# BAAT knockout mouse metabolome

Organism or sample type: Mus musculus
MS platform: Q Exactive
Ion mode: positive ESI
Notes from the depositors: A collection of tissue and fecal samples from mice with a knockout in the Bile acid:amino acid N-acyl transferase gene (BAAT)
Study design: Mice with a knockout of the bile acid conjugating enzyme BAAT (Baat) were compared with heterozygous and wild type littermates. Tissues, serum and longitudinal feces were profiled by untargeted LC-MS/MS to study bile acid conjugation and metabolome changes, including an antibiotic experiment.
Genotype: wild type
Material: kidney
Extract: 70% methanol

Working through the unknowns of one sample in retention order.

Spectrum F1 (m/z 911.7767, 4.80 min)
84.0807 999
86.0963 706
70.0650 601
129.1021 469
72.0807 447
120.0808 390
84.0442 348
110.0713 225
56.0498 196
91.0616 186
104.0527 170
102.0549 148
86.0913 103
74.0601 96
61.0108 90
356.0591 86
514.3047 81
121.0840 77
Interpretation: Fragments with one fitting formula: 129.1021 C6H13N2O+, 120.0808 C8H10N+, 110.0713 C5H8N3+, 86.0963 C5H12N+, 84.0807 C5H10N+, 84.0442 C4H6NO+, 72.0807 C4H10N+, 70.0650 C4H8N+. Often a marker: 120.0808 (phenylalanine immonium), 110.0713 (histidine immonium), 86.0963 (leucine or isoleucine immonium); isomers are possible. No confident formula. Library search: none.

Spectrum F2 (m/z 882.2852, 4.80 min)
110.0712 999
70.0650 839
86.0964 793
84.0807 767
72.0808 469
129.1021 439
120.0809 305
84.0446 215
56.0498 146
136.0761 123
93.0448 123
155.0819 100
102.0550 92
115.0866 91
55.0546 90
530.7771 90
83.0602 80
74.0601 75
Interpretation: Fragments with one fitting formula: 129.1021 C6H13N2O+, 120.0809 C8H10N+, 110.0712 C5H8N3+, 86.0964 C5H12N+, 84.0807 C5H10N+, 84.0446 C4H6NO+, 72.0808 C4H10N+, 70.0650 C4H8N+. Often a marker: 120.0809 (phenylalanine immonium), 110.0712 (histidine immonium), 86.0964 (leucine or isoleucine immonium); isomers are possible. No confident formula. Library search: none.

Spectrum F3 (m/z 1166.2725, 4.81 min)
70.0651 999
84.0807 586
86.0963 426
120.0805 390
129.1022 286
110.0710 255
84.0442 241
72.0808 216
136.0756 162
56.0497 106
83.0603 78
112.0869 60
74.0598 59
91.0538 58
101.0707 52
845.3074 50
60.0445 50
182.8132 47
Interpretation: Fragments with one fitting formula: 129.1022 C6H13N2O+, 120.0805 C8H10N+, 110.0710 C5H8N3+, 86.0963 C5H12N+, 84.0807 C5H10N+, 84.0442 C4H6NO+, 72.0808 C4H10N+, 70.0651 C4H8N+. Often a marker: 120.0805 (phenylalanine immonium), 110.0710 (histidine immonium), 86.0963 (leucine or isoleucine immonium); isomers are possible. No confident formula. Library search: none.

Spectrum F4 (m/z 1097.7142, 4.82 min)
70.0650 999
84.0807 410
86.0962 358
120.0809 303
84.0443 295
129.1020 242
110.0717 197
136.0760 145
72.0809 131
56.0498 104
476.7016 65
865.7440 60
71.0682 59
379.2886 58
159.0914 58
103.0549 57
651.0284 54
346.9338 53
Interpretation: Fragments with one fitting formula: 136.0760 C8H10NO+, 129.1020 C6H13N2O+, 120.0809 C8H10N+, 86.0962 C5H12N+, 84.0807 C5H10N+, 84.0443 C4H6NO+, 72.0809 C4H10N+, 70.0650 C4H8N+. Often a marker: 120.0809 (phenylalanine immonium), 86.0962 (leucine or isoleucine immonium), 84.0807 (lysine or pipecolate immonium); isomers are possible. No confident formula. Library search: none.

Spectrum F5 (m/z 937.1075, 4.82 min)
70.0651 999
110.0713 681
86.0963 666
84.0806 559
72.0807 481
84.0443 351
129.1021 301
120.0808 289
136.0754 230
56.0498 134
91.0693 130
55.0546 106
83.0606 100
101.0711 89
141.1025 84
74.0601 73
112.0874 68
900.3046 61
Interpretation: Fragments with one fitting formula: 129.1021 C6H13N2O+, 120.0808 C8H10N+, 110.0713 C5H8N3+, 86.0963 C5H12N+, 84.0806 C5H10N+, 84.0443 C4H6NO+, 72.0807 C4H10N+, 70.0651 C4H8N+. Often a marker: 120.0808 (phenylalanine immonium), 110.0713 (histidine immonium), 86.0963 (leucine or isoleucine immonium); isomers are possible. No confident formula. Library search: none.

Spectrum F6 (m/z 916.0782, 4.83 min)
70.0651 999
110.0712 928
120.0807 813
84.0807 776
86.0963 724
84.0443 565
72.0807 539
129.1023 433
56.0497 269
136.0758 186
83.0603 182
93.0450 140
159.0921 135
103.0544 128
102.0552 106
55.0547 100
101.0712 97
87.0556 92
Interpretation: Fragments with one fitting formula: 129.1023 C6H13N2O+, 120.0807 C8H10N+, 110.0712 C5H8N3+, 86.0963 C5H12N+, 84.0807 C5H10N+, 84.0443 C4H6NO+, 72.0807 C4H10N+, 70.0651 C4H8N+. Often a marker: 120.0807 (phenylalanine immonium), 110.0712 (histidine immonium), 86.0963 (leucine or isoleucine immonium); isomers are possible. No confident formula. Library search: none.

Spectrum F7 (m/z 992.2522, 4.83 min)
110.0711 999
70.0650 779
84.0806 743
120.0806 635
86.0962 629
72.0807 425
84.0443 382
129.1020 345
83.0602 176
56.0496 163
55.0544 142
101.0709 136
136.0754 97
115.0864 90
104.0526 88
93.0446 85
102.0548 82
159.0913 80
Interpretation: Fragments with one fitting formula: 129.1020 C6H13N2O+, 120.0806 C8H10N+, 110.0711 C5H8N3+, 86.0962 C5H12N+, 84.0806 C5H10N+, 84.0443 C4H6NO+, 72.0807 C4H10N+, 70.0650 C4H8N+. Often a marker: 120.0806 (phenylalanine immonium), 110.0711 (histidine immonium), 86.0962 (leucine or isoleucine immonium); isomers are possible. No confident formula. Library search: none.

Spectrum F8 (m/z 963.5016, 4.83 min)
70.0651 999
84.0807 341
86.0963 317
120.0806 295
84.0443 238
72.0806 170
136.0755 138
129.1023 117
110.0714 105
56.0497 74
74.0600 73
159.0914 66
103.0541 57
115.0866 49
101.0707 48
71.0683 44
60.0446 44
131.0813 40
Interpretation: Fragments with one fitting formula: 136.0755 C8H10NO+, 129.1023 C6H13N2O+, 120.0806 C8H10N+, 86.0963 C5H12N+, 84.0807 C5H10N+, 84.0443 C4H6NO+, 72.0806 C4H10N+, 70.0651 C4H8N+. Often a marker: 120.0806 (phenylalanine immonium), 86.0963 (leucine or isoleucine immonium), 84.0807 (lysine or pipecolate immonium); isomers are possible. No confident formula. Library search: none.

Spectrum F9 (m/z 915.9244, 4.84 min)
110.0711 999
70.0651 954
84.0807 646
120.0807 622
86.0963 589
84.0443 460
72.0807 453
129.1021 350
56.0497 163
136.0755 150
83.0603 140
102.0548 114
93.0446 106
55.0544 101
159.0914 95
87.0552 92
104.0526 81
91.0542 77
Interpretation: Fragments with one fitting formula: 129.1021 C6H13N2O+, 120.0807 C8H10N+, 110.0711 C5H8N3+, 86.0963 C5H12N+, 84.0807 C5H10N+, 84.0443 C4H6NO+, 72.0807 C4H10N+, 70.0651 C4H8N+. Often a marker: 120.0807 (phenylalanine immonium), 110.0711 (histidine immonium), 86.0963 (leucine or isoleucine immonium); isomers are possible. No confident formula. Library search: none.

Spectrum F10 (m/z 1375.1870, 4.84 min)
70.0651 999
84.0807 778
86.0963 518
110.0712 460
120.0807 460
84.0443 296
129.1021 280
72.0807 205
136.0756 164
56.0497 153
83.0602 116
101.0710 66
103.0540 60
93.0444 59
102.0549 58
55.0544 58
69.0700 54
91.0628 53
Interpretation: Fragments with one fitting formula: 129.1021 C6H13N2O+, 120.0807 C8H10N+, 110.0712 C5H8N3+, 86.0963 C5H12N+, 84.0807 C5H10N+, 84.0443 C4H6NO+, 72.0807 C4H10N+, 70.0651 C4H8N+. Often a marker: 120.0807 (phenylalanine immonium), 110.0712 (histidine immonium), 86.0963 (leucine or isoleucine immonium); isomers are possible. No confident formula. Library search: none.

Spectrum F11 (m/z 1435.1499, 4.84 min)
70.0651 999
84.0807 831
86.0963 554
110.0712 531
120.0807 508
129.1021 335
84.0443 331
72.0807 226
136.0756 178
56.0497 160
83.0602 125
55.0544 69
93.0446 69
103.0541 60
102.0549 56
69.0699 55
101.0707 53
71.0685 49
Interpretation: Fragments with one fitting formula: 129.1021 C6H13N2O+, 120.0807 C8H10N+, 110.0712 C5H8N3+, 86.0963 C5H12N+, 84.0807 C5H10N+, 84.0443 C4H6NO+, 72.0807 C4H10N+, 70.0651 C4H8N+. Often a marker: 120.0807 (phenylalanine immonium), 110.0712 (histidine immonium), 86.0963 (leucine or isoleucine immonium); isomers are possible. No confident formula. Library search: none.

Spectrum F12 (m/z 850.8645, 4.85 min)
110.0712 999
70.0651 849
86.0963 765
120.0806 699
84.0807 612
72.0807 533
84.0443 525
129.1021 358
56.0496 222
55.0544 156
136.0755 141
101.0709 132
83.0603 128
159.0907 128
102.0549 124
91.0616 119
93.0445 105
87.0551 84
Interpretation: Fragments with one fitting formula: 129.1021 C6H13N2O+, 120.0806 C8H10N+, 110.0712 C5H8N3+, 86.0963 C5H12N+, 84.0807 C5H10N+, 84.0443 C4H6NO+, 72.0807 C4H10N+, 70.0651 C4H8N+. Often a marker: 120.0806 (phenylalanine immonium), 110.0712 (histidine immonium), 86.0963 (leucine or isoleucine immonium); isomers are possible. No confident formula. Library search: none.

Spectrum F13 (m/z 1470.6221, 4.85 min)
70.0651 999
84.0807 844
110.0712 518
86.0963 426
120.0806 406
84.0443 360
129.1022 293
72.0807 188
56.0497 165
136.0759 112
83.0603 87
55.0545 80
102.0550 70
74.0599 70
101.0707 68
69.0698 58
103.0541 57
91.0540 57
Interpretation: Fragments with one fitting formula: 129.1022 C6H13N2O+, 120.0806 C8H10N+, 110.0712 C5H8N3+, 86.0963 C5H12N+, 84.0807 C5H10N+, 84.0443 C4H6NO+, 72.0807 C4H10N+, 70.0651 C4H8N+. Often a marker: 120.0806 (phenylalanine immonium), 110.0712 (histidine immonium), 86.0963 (leucine or isoleucine immonium); isomers are possible. No confident formula. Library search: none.

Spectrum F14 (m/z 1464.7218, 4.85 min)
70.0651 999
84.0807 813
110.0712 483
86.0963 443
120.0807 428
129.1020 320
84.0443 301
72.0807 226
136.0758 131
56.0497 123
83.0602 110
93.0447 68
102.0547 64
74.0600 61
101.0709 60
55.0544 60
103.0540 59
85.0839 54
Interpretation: Fragments with one fitting formula: 129.1020 C6H13N2O+, 120.0807 C8H10N+, 110.0712 C5H8N3+, 86.0963 C5H12N+, 84.0807 C5H10N+, 84.0443 C4H6NO+, 72.0807 C4H10N+, 70.0651 C4H8N+. Often a marker: 120.0807 (phenylalanine immonium), 110.0712 (histidine immonium), 86.0963 (leucine or isoleucine immonium); isomers are possible. No confident formula. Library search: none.

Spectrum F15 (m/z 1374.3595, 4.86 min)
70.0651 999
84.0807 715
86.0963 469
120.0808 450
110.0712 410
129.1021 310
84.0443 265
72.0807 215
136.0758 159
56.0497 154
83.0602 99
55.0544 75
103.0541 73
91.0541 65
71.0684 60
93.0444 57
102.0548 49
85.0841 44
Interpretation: Fragments with one fitting formula: 129.1021 C6H13N2O+, 120.0808 C8H10N+, 110.0712 C5H8N3+, 86.0963 C5H12N+, 84.0807 C5H10N+, 84.0443 C4H6NO+, 72.0807 C4H10N+, 70.0651 C4H8N+. Often a marker: 120.0808 (phenylalanine immonium), 110.0712 (histidine immonium), 86.0963 (leucine or isoleucine immonium); isomers are possible. No confident formula. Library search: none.
